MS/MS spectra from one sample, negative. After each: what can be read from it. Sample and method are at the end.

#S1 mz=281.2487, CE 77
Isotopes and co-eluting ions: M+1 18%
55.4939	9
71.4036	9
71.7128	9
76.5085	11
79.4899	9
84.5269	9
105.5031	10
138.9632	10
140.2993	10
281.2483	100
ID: Best ion formula, uncertain: C18H33O2-. A better scan would help confirm this. Retention time: 1094 s.

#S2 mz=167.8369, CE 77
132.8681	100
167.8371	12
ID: Likely inorganic or metal-containing ion. A better scan would help confirm this. Estimated probability 0.78. Retention time: 1095 s.

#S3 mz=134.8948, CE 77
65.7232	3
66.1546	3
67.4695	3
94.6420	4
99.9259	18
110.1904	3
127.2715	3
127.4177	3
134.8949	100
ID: Likely inorganic or metal-containing ion. A better scan would help confirm this. Estimated probability 0.78. The spectrum may be mixed. Retention time: 1095 s.

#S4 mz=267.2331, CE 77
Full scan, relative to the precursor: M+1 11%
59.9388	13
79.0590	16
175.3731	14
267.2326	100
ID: Best ion formula, uncertain: C17H31O2-. A better scan would help confirm this. Retention time: 1095 s.

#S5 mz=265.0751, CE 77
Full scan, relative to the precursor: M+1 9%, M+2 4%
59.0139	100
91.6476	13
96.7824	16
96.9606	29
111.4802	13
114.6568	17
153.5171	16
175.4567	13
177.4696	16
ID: Composition C10H17O6S-; not identified further. A better scan would help confirm this. Estimated probability 0.92. Retention time: 1095 s.
Annotated peaks: 96.9606 HO4S- loss of C10H16O2 | 59.0139 C2H3O2-

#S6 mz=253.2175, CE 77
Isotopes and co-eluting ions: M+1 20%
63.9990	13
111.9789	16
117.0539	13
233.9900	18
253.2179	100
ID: Composition C16H29O2-; not identified further. Retention time: 1096 s.

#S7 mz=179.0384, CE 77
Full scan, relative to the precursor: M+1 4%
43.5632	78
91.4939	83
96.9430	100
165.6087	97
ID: Best ion formula, uncertain: C6H11O4S-. A better scan would help confirm this. Much of the strong signal is not assigned to this ion. Retention time: 1096 s.

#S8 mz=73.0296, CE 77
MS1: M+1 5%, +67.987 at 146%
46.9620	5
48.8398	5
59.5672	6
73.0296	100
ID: Composition C3H5O2-; not identified further. A better scan would help confirm this. Retention time: 1097 s.

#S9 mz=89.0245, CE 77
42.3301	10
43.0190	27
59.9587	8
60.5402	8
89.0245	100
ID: Composition C3H5O3-; not identified further. A better scan would help confirm this. Estimated probability 0.98. Retention time: 1097 s.
Annotated peaks: 89.0245 C3H5O3- precursor | 43.0190 C2H3O- loss of CH2O2

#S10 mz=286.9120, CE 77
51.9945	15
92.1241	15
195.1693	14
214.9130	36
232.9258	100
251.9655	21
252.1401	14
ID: Likely inorganic or metal-containing ion. A better scan would help confirm this. Estimated probability 0.78. Retention time: 1097 s.

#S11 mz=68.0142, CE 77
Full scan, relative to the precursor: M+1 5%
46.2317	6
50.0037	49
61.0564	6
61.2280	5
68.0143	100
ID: C3H2NO-; most likely C3H3NO as [M-H]-. No structure assigned. A better scan would help confirm this. Estimated probability 0.83. Retention time: 1097 s.
Annotated peaks: 68.0143 C3H2NO- precursor | 50.0037 C3N- loss of H2O

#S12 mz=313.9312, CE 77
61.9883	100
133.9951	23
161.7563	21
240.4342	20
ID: Likely inorganic or metal-containing ion. A better scan would help confirm this. Estimated probability 0.78. Retention time: 1097 s.

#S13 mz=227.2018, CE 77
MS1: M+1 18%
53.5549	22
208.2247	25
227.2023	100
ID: Best ion formula, uncertain: C14H27O2-. A better scan would help confirm this. Retention time: 1097 s.

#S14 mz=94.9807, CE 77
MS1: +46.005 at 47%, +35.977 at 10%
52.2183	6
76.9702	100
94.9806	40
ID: Composition CH3O3S-; not identified further. A better scan would help confirm this. Estimated probability 0.98. Retention time: 1097 s.
Annotated peaks: 94.9806 CH3O3S- precursor | 76.9702 CHO2S- loss of H2O
Chance of each structure for CH4O3S [M-H]-: Methanesulfonic acid, CS(=O)(=O)O (26%) | C=S(=O)(O)O (6%) | hydroxymethanesulfinic acid, O=S(O)CO (3%) | something else (65%)

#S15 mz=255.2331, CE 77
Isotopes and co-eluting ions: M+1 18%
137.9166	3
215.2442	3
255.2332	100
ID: Best ion formula, uncertain: C16H31O2-. A better scan would help confirm this. Retention time: 1098 s.

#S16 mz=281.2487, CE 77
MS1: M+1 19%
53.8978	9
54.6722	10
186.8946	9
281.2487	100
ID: Composition C18H33O2-; not identified further. A better scan would help confirm this. Retention time: 1098 s.

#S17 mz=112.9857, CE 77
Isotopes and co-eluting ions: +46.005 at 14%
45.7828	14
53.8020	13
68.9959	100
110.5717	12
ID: [M-H]- of C2HF3O2, probably Trifluoroacetic acid, O=C(O)C(F)(F)F. Class: Carboxylic acids and derivatives. A better scan would help confirm this. Estimated probability 0.77. Retention time: 1098 s.
Annotated peaks: 68.9959 CF3- loss of CO2
Chance of each structure for C2HF3O2 [M-H]-: Trifluoroacetic acid, O=C(O)C(F)(F)F (77%) | something else (23%)

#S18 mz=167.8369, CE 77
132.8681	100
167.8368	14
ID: Likely inorganic or metal-containing ion. A better scan would help confirm this. Estimated probability 0.78. Retention time: 1098 s.

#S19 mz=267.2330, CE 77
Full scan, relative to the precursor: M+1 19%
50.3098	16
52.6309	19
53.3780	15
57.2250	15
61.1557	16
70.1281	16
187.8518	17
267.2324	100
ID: Best ion formula, uncertain: C17H31O2-. A better scan would help confirm this. Much of the strong signal is not assigned to this ion. Retention time: 1099 s.

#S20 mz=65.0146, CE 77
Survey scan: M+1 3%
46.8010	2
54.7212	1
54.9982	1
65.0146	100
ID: Composition C3HN2-; not identified further. A better scan would help confirm this. Retention time: 1099 s.

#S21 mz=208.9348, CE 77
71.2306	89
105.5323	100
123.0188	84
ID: Best ion formula, uncertain: C2H6ClO5S2-. This ion alone may not settle the call. Much of the strong signal is not assigned to this ion. Retention time: 1099 s.

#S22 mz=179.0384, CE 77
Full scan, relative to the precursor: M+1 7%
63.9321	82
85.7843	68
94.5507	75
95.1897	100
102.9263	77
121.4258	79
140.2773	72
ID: Best ion formula, uncertain: C6H11O4S-. A better scan would help confirm this. Much of the strong signal is not assigned to this ion. Retention time: 1100 s.

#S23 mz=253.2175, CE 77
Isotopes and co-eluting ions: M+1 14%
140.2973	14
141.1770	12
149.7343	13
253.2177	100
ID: Composition C16H29O2-; not identified further. A better scan would help confirm this. Retention time: 1100 s.

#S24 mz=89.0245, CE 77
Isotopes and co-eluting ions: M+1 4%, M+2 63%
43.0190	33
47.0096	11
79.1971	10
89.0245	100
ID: Composition C3H5O3-; not identified further. A better scan would help confirm this. Estimated probability 0.98. Retention time: 1100 s.
Annotated peaks: 89.0245 C3H5O3- precursor | 43.0190 C2H3O- loss of CH2O2

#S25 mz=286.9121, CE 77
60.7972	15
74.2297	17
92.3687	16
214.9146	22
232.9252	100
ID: Likely inorganic or metal-containing ion. A better scan would help confirm this. Estimated probability 0.78. Retention time: 1101 s.

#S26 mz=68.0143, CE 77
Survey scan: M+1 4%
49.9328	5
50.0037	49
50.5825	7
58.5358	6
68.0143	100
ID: C3H2NO-; most likely C3H3NO as [M-H]-. No structure assigned. A better scan would help confirm this. Estimated probability 0.90. Retention time: 1101 s.
Annotated peaks: 68.0143 C3H2NO- precursor | 50.0037 C3N- loss of H2O
Chance of each structure for C3H3NO [M-H]-: 2-aminocycloprop-2-en-1-one, Nc1cc1=O (4%) | Propiolamide, C#CC(N)=O (4%) | Acetyl cyanide, CC(=O)C#N (3%) | something else (89%)

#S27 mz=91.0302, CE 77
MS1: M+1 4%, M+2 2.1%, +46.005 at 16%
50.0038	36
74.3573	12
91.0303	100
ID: C5H3N2-; most likely C5H4N2 as [M-H]-. No structure assigned. A better scan would help confirm this. Estimated probability 0.91. Retention time: 1101 s.
Annotated peaks: 91.0303 C5H3N2- precursor | 50.0038 C3N- loss of C2H3N
Chance of each structure for C5H4N2 [M-H]-: Pyrrole-2-carbonitrile, N#Cc1ccc[nH]1 (34%) | 1H-pyrrole-3-carbonitrile, N#Cc1cc[nH]c1 (7%) | pent-2-enedinitrile, N#CC=CCC#N (3%) | something else (56%)

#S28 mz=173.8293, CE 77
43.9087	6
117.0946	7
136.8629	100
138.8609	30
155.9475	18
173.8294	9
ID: Likely inorganic or metal-containing ion. Estimated probability 0.80. Retention time: 1102 s.

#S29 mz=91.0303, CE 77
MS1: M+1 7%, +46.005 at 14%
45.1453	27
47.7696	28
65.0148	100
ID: C5H3N2-; most likely C5H4N2 as [M-H]-. No structure assigned. A better scan would help confirm this. Estimated probability 0.89. Retention time: 1102 s.
Annotated peaks: 65.0148 C3HN2- loss of C2H2
Chance of each structure for C5H4N2 [M-H]-: Pyrrole-2-carbonitrile, N#Cc1ccc[nH]1 (36%) | 1H-pyrrole-3-carbonitrile, N#Cc1cc[nH]c1 (5%) | something else (59%)

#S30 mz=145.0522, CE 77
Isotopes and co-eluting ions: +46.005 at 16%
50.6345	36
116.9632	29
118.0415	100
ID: C7H5N4-; most likely C7H6N4 as [M-H]-. No structure assigned. A better scan would help confirm this. Estimated probability 0.87. Retention time: 1102 s.
Annotated peaks: 118.0415 C6H4N3- loss of HCN

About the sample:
Organism: Escherichia coli
Acquired on: Thermo Orbitrap Exploris 240
This injection: strain: clinical isolate; time: 4 h; dose: 4x MIC; material: bacterial cell pellet
Project: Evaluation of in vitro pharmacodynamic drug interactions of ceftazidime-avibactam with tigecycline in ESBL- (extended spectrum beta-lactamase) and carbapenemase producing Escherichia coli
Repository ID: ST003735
